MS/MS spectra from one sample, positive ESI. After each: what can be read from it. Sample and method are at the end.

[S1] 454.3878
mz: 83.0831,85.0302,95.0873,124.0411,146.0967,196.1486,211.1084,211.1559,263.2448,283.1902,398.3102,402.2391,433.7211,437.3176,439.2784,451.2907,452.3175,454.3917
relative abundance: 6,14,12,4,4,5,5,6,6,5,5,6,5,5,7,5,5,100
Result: Best ion formula, uncertain: C27H52NO4+. This scan alone may not settle the call. tR 548 s.

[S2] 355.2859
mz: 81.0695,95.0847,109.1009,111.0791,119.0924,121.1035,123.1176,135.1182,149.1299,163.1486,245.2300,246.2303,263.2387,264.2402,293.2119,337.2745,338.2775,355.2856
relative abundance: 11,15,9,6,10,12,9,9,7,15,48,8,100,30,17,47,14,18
ann: C6H9+,C7H11+,C8H13+,C7H11O+,-,-,C9H15+,C10H15+,-,C12H19+,-,-,C18H31O+ (C3H8O3 lost),-,C18H29O3+ (C3H10O lost),C21H37O3+ (H2O lost),-,C21H39O4+ precursor
Result: Likely the lipid MG 18:2 (C21H38O4, [M+H]+). Estimated probability 0.78. tR 543 s.

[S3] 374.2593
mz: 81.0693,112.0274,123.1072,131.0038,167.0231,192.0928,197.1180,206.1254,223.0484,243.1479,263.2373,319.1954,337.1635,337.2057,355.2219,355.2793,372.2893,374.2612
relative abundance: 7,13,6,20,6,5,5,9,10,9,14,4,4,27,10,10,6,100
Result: No confident formula. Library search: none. tR 543 s.

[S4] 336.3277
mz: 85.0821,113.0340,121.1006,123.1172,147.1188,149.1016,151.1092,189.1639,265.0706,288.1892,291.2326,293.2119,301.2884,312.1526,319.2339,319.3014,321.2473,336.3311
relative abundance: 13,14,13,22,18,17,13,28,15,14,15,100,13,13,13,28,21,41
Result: The ion is C22H42NO+. This scan alone may not settle the call. Some main peaks are unassigned, so the spectrum may be mixed. tR 540 s.

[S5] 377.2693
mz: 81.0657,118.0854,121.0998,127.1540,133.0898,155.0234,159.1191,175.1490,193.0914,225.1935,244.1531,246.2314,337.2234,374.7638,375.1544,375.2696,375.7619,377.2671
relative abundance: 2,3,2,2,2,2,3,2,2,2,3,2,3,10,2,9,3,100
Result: Best ion formula, uncertain: C23H37O4+. This scan alone may not settle the call. tR 542 s.

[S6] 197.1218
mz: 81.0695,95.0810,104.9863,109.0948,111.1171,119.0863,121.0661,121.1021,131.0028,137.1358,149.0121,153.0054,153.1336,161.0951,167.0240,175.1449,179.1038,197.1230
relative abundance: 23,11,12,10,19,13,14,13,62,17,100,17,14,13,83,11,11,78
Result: No confident formula. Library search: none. tR 550 s.

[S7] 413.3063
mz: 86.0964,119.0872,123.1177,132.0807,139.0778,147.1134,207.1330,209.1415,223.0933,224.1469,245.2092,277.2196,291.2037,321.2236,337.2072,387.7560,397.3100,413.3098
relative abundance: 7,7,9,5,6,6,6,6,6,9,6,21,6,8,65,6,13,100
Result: By mass alone: 123.1177 C9H15+, 86.0964 C5H12N+. No confident formula. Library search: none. tR 541 s.

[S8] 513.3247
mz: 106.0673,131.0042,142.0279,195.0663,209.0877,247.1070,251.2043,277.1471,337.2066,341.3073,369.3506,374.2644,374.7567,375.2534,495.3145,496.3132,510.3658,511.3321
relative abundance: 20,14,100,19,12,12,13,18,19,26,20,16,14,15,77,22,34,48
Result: Best ion formula, uncertain: C24H50O9P+. This scan alone may not settle the call. tR 548 s.

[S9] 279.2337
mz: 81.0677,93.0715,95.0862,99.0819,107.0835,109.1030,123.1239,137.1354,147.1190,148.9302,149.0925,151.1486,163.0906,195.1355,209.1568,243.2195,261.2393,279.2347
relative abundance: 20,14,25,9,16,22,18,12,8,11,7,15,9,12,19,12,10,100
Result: The ion is C18H31O2+. tR 556 s.

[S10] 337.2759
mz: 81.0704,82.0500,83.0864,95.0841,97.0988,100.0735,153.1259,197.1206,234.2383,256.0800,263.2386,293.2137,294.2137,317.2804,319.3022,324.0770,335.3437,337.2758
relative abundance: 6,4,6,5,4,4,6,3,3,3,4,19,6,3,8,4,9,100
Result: The ion is C21H37O3+. This scan alone may not settle the call. tR 543 s.

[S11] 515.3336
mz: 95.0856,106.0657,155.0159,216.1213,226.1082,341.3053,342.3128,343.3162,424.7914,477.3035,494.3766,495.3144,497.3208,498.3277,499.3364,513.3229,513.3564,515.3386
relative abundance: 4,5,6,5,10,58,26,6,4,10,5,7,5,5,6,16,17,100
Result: Best ion formula, uncertain: C24H50O9P+. The selected precursor is its M+2 isotope peak. Estimated probability 0.57. tR 532 s.

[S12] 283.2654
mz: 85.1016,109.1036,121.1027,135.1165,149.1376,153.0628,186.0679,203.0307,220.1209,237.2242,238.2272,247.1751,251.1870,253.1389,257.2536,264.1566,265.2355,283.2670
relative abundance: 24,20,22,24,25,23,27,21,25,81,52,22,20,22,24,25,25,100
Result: Precursor loses C2H6O to 237.2242. By mass alone: 85.1016 C6H13+. No confident formula. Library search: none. tR 563 s.

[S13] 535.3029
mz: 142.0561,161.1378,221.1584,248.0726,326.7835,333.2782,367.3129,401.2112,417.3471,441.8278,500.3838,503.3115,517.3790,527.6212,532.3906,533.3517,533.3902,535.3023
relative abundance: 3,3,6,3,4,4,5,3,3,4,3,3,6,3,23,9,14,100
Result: Best ion formula, uncertain: C24H49NaO9P+. This scan alone may not settle the call. tR 546 s.

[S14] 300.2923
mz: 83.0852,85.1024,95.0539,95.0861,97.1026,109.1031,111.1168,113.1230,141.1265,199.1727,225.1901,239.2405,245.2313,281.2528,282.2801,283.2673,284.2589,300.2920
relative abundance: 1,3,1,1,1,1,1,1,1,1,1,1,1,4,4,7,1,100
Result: The ion is C18H38NO2+. tR 535 s.

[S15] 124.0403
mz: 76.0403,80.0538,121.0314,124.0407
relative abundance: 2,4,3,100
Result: Best ion formula, uncertain: C6H6NO2+. tR 563 s.

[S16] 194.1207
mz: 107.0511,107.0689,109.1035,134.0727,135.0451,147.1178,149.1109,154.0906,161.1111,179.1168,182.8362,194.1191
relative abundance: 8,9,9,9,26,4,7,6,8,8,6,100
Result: Best ion formula, uncertain: C11H16NO2+. This scan alone may not settle the call. tR 555 s.

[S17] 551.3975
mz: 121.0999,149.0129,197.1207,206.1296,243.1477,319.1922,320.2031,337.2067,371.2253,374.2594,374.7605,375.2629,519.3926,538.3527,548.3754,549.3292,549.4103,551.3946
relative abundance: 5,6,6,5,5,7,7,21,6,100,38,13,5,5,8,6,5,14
ann: C9H13+,-,-,-,-,-,-,-,-,-,-,-,-,-,-,-,-,C31H56N2O4P+ precursor
Result: Best ion formula, uncertain: C31H56N2O4P+. This ion alone may not settle the call. Estimated probability 0.76. tR 551 s.

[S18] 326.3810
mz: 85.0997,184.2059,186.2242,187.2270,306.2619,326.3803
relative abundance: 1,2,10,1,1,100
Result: Tentatively Didecyl-dimethylammonium, CCCCCCCCCC[N+](C)(C)CCCCCCCCCC or a related isomer (C22H48N, [M]+). tR 528 s.

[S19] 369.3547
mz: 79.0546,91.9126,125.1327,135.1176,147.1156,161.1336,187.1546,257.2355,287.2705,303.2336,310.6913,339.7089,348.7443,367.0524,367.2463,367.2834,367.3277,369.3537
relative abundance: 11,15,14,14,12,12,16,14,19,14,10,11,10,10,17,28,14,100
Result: The ion is C27H45+. This scan alone may not settle the call. tR 533 s.

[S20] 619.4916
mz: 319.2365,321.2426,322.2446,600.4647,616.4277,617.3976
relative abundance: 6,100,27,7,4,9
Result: Best ion formula, uncertain: C36H68NaO6+. This scan alone may not settle the call. Estimated probability 0.74. tR 529 s.

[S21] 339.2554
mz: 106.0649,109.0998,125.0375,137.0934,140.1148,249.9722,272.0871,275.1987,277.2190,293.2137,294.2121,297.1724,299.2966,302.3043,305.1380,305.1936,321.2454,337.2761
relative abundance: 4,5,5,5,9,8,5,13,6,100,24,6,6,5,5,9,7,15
ann: -,C8H13+,-,-,-,-,-,C18H27O2+ (C2H8O2 lost),C18H29O2+ (C2H6O2 lost),C18H29O3+ (C2H6O lost),-,-,-,-,-,-,C20H33O3+ (H2O lost),-
Result: Ion C20H35O4+, likely [M+H]+ of C20H34O4; structure open. This scan alone may not settle the call. Estimated probability 0.73. tR 540 s.

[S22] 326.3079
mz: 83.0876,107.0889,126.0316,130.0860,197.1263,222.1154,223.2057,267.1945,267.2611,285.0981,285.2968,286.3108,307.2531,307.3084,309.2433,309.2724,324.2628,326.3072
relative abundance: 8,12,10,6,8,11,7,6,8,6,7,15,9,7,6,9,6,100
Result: Best ion formula, uncertain: C20H40NO2+. tR 561 s.

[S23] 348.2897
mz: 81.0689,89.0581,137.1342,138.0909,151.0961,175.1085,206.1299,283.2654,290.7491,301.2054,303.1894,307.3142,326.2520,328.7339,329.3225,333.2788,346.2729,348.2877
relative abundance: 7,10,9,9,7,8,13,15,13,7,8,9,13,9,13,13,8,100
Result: Best ion formula, uncertain: C22H38NO2+. tR 554 s.

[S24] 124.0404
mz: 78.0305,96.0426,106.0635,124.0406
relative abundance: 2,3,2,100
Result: Tentatively Picolinic acid, O=C(O)c1ccccn1 (C6H5NO2, [M+H]+). tR 530 s.

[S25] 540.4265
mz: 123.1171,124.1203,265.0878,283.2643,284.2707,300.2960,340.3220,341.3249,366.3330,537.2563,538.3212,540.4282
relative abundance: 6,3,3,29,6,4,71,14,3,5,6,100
ann: C9H15+,-,-,C18H35O2+,-,-,C21H42NO2+,-,C23H44NO2+,-,-,C31H58NO6+ precursor
Result: Ion C31H58NO6+, likely [M+H]+ of C31H57NO6; structure open. Likely class: Fatty Acyls. Estimated probability 0.77. tR 528 s.
Structure candidates for C31H57NO6 [M+H]+, most likely first: CCCCCCCCCCCCCCCC(=O)OCCN1C(C)(C)CC(OC(=O)CCC(=O)O)CC1(C)C (in silico): 23%; something else: 77%

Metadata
Organism or sample type: Mus musculus
Acquired on: maXis
Preparation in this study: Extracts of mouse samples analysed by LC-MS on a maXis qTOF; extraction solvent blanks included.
Model: MUP-uPA
Genotype: Cd8a knockout
Dataset: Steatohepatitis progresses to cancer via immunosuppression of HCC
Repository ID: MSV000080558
